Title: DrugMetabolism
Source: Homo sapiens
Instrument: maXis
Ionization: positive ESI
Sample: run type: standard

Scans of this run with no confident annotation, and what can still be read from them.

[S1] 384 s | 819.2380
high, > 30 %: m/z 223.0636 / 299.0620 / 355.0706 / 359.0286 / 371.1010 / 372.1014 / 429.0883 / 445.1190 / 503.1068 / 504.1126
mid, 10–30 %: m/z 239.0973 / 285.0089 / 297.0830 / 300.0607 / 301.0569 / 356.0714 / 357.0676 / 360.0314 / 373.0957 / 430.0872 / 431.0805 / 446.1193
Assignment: Likely siloxane background ion. A better scan would help confirm this. Confidence 0.93.

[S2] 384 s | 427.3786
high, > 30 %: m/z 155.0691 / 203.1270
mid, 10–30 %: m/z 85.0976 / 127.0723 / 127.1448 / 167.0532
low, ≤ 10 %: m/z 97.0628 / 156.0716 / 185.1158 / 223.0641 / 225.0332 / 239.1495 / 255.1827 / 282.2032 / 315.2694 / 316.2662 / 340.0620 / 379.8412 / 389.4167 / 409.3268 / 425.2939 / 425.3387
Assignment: Tentative composition C26H51O4+. Class: Fatty Acyls. Confidence 0.84.
Peak assignments: 97.0628 C6H9O+ | 155.0691 C8H11O3+ | 185.1158 C10H17O3+ | 203.1270 C10H19O4+
Structure candidates for C26H50O4 [M+H]+, most likely first: Dioctyl sebacate, CCCCCCCCOC(=O)CCCCCCCCC(=O)OCCCCCCCC 0.23 | something else 0.77

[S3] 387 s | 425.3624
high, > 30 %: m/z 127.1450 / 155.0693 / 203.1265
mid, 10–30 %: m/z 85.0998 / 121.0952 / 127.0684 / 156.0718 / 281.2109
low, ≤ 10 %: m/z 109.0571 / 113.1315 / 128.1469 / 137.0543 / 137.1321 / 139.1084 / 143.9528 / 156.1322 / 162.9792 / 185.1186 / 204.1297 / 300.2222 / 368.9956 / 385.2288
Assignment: [M+H]+ of C26H48O4; best candidate, uncertain: DINCH, CC(C)CCCCCCOC(=O)C1CCCCC1C(=O)OCCCCCCC(C)C. Class: Fatty Acyls. Confidence 0.56.
Peak assignments: 85.0998 C6H13+ | 113.1315 C8H17+ | 137.1321 C10H17+ | 155.0693 C8H11O3+ | 203.1265 C10H19O4+ | 281.2109 C17H29O3+
Structure candidates for C26H48O4 [M+H]+, most likely first: DINCH, CC(C)CCCCCCOC(=O)C1CCCCC1C(=O)OCCCCCCC(C)C 0.56 | dinonyl cyclohexane-1,2-dicarboxylate, CCCCCCCCCOC(=O)C1CCCCC1C(=O)OCCCCCCCCC 0.05 | something else 0.39

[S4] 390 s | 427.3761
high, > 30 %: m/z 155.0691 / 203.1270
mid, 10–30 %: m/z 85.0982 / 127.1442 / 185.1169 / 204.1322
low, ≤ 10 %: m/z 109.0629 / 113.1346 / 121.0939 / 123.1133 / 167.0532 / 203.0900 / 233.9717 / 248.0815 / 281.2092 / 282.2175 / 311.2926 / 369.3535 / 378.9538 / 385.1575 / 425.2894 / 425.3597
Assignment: Ion C26H51O4+, likely [M+H]+ of C26H50O4; structure open. Class: Fatty Acyls. Confidence 0.77.
Peak assignments: 109.0629 C7H9O+ | 155.0691 C8H11O3+ | 185.1169 C10H17O3+ | 203.1270 C10H19O4+ | 311.2926 C20H39O2+

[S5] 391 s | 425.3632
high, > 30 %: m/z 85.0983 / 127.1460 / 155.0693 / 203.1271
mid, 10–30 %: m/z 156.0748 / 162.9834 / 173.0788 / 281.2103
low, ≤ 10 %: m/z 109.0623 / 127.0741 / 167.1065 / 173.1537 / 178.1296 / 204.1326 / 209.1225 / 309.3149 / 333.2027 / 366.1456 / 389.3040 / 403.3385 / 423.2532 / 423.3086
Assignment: [M+H]+ of C26H48O4; best candidate, uncertain: DINCH, CC(C)CCCCCCOC(=O)C1CCCCC1C(=O)OCCCCCCC(C)C. Confidence 0.56.
Peak assignments: 127.0741 C7H11O2+ | 127.1460 C9H19+ | 155.0693 C8H11O3+ | 167.1065 C10H15O2+ | 173.0788 C8H13O4+ | 173.1537 C10H21O2+ | 203.1271 C10H19O4+ | 281.2103 C17H29O3+ | 309.3149 C21H41O+
Structure candidates for C26H48O4 [M+H]+, most likely first: DINCH, CC(C)CCCCCCOC(=O)C1CCCCC1C(=O)OCCCCCCC(C)C 0.56 | dinonyl cyclohexane-1,2-dicarboxylate, CCCCCCCCCOC(=O)C1CCCCC1C(=O)OCCCCCCCCC 0.08 | something else 0.36

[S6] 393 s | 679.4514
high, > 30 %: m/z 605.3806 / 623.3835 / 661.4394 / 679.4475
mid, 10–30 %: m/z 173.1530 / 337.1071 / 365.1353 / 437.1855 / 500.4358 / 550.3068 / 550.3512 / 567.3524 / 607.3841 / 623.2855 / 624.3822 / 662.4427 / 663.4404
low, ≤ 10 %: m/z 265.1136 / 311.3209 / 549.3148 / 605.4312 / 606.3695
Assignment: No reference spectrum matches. Formula candidates: C37H63N2O9+ (score 0.22, explains 87%). Neutral losses: H2O to 661.4394, C4H8 to 623.3835.

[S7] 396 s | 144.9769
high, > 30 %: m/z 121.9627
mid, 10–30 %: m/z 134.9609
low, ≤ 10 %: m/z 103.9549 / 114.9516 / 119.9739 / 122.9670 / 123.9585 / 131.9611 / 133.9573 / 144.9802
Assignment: Likely inorganic or metal-containing ion. Confidence 0.80.

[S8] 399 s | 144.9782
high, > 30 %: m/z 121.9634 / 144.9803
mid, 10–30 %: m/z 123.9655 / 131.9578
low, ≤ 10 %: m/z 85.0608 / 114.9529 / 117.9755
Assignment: Likely inorganic or metal-containing ion. Confidence 0.80.

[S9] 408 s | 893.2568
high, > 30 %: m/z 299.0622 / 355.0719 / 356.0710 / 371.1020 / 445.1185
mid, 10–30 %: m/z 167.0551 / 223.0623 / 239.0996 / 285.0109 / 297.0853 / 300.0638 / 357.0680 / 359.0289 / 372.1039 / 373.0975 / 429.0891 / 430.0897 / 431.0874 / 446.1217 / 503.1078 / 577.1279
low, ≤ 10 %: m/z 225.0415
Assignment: Likely siloxane background ion. A better scan would help confirm this. Confidence 0.93.

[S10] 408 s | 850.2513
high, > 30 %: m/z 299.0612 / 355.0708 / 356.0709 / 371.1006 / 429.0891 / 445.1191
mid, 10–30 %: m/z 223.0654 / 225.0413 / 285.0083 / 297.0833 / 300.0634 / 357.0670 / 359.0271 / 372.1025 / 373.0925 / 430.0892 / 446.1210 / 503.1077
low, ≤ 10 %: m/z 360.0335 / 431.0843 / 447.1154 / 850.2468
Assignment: Likely siloxane background ion. Confidence 0.95.

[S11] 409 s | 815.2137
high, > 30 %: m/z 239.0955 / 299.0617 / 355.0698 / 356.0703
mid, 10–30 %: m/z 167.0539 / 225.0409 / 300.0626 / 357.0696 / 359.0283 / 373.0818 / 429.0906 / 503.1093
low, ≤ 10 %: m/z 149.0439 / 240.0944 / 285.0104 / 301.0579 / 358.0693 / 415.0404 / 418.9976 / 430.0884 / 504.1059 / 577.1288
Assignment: Likely siloxane background ion. Confidence 0.95.

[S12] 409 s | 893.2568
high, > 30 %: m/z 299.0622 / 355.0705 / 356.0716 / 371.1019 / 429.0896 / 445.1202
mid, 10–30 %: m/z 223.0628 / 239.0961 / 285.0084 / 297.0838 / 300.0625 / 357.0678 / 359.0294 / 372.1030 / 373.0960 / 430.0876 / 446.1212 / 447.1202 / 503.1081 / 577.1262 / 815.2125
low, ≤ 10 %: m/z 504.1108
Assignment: Likely siloxane background ion. A better scan would help confirm this. Confidence 0.93.

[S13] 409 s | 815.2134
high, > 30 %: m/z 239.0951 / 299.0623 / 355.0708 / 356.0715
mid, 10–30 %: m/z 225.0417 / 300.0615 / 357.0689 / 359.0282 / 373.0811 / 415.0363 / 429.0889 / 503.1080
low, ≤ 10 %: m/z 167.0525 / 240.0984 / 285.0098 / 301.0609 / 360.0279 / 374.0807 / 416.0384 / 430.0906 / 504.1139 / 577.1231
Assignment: Likely siloxane background ion. Confidence 0.95.

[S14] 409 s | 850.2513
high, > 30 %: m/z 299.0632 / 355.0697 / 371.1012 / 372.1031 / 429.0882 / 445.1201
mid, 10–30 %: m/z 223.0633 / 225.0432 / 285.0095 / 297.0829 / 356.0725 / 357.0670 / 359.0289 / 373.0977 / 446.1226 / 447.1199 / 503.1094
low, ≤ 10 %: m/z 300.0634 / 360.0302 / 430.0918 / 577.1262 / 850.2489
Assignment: Likely siloxane background ion. Confidence 0.95.

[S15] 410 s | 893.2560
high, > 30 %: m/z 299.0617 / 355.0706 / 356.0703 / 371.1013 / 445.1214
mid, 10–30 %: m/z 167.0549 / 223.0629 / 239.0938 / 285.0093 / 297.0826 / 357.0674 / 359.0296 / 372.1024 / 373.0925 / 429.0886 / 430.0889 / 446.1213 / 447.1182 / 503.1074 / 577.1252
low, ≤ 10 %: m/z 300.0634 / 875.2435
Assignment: Likely siloxane background ion. A better scan would help confirm this. Confidence 0.93.

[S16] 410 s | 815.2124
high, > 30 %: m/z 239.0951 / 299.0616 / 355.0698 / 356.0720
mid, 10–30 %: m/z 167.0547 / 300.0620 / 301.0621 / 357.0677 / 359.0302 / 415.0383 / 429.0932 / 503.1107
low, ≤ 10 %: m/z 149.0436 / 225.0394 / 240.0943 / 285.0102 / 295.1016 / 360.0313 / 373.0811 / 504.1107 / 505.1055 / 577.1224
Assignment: Likely siloxane background ion. Confidence 0.95.

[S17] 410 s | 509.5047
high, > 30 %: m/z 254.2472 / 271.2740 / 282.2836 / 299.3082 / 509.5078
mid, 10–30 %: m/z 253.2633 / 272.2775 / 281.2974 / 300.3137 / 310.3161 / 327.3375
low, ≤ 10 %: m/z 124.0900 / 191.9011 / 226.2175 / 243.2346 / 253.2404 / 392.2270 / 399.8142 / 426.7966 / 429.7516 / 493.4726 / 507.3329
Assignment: Ion C32H65N2O2+, likely [M+H]+ of C32H64N2O2; structure open. Class: Fatty Acyls. A better scan would help confirm this. Confidence 0.89.
Peak assignments: 226.2175 C14H28NO+ | 253.2633 C16H33N2+ | 254.2472 C16H32NO+ | 271.2740 C16H35N2O+ | 327.3375 C20H43N2O+ | 493.4726 C31H61N2O2+ | 509.5078 C32H65N2O2+ precursor
Structure candidates for C32H64N2O2 [M+H]+, most likely first: N-[2-(tetradecanoylamino)ethyl]hexadecanamide, CCCCCCCCCCCCCCCC(=O)NCCNC(=O)CCCCCCCCCCCCC 0.45 | something else 0.55

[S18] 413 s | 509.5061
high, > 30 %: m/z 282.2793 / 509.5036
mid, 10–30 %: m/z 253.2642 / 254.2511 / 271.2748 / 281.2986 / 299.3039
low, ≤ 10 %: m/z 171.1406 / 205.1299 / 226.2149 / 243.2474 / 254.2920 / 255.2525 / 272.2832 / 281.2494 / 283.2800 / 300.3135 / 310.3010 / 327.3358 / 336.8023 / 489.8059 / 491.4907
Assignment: Ion C32H65N2O2+, likely [M+H]+ of C32H64N2O2; structure open. Class: Fatty Acyls. A better scan would help confirm this. Confidence 0.89.
Peak assignments: 226.2149 C14H28NO+ | 253.2642 C16H33N2+ | 271.2748 C16H35N2O+ | 282.2793 C18H36NO+ | 299.3039 C18H39N2O+ | 327.3358 C20H43N2O+ | 491.4907 C32H63N2O+ | 509.5036 C32H65N2O2+ precursor
Structure candidates for C32H64N2O2 [M+H]+, most likely first: N-[2-(tetradecanoylamino)ethyl]hexadecanamide, CCCCCCCCCCCCCCCC(=O)NCCNC(=O)CCCCCCCCCCCCC 0.45 | something else 0.55

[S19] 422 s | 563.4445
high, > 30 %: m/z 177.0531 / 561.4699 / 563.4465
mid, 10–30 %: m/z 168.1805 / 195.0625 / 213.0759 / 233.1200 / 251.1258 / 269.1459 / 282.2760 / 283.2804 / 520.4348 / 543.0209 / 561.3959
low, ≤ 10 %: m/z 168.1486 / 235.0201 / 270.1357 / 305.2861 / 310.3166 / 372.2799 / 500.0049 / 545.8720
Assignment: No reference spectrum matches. Formula: undetermined. Neutral losses: HNCO to 520.4348.

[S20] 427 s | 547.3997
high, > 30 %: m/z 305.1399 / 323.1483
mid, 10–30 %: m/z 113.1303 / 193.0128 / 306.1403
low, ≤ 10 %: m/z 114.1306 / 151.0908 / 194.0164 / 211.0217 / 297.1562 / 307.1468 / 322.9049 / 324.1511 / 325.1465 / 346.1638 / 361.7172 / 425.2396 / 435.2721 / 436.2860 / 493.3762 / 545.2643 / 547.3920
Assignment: Tentatively Tris(2-ethylhexyl)trimellitate, CCCCC(CC)COC(=O)c1ccc(C(=O)OCC(CC)CCCC)c(C(=O)OCC(CC)CCCC)c1 or a related isomer (C33H54O6, [M+H]+). Class: Benzene and substituted derivatives. Confidence 0.51.
Peak assignments: 113.1303 C8H17+ | 193.0128 C9H5O5+ | 305.1399 C17H21O5+ | 323.1483 C17H23O6+ | 435.2721 C25H39O6+ | 547.3920 C33H55O6+ precursor
Structure candidates for C33H54O6 [M+H]+, most likely first: Tris(2-ethylhexyl)trimellitate, CCCCC(CC)COC(=O)c1ccc(C(=O)OCC(CC)CCCC)c(C(=O)OCC(CC)CCCC)c1 0.51 | trioctyl benzene-1,2,4-tricarboxylate, CCCCCCCCOC(=O)c1ccc(C(=O)OCCCCCCCC)c(C(=O)OCCCCCCCC)c1 0.14 | tris(6-methylheptyl) benzene-1,2,4-tricarboxylate, CC(C)CCCCCOC(=O)c1ccc(C(=O)OCCCCCC(C)C)c(C(=O)OCCCCCC(C)C)c1 0.09 | trioctan-2-yl benzene-1,2,4-tricarboxylate, CCCCCCC(C)OC(=O)c1ccc(C(=O)OC(C)CCCCCC)c(C(=O)OC(C)CCCCCC)c1 0.04 | something else 0.22

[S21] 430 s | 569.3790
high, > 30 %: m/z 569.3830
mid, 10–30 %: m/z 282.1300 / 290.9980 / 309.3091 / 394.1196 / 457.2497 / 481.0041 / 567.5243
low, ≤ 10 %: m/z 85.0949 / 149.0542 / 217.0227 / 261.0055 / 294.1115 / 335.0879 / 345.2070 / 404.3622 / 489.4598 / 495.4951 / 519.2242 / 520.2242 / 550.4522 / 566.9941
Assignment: Composition C33H54NaO6+; not identified further. This ion alone may not settle the call.

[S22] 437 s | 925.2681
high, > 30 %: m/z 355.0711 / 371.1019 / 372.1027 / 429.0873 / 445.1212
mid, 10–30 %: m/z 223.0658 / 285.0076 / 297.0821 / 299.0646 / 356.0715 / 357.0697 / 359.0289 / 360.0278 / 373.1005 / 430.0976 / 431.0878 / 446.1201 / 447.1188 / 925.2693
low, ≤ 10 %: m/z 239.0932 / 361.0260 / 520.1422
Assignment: Likely siloxane background ion. Confidence 0.95.
